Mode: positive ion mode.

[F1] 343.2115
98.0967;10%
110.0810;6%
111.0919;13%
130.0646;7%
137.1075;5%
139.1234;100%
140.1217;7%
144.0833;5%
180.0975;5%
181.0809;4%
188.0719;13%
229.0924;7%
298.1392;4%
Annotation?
By mass alone: 139.1234 C8H15N2+, 111.0919 C6H11N2+, 98.0967 C6H12N+. No confident formula. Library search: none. Eluted at 202 s.

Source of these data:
Sample origin: Bacillus subtilis
MS platform: maXis
This injection: strain: EA-CB0015; genotype: morphotype T
Title: Morphotypes of Bacillus subtilis EA-CB0015
Accession: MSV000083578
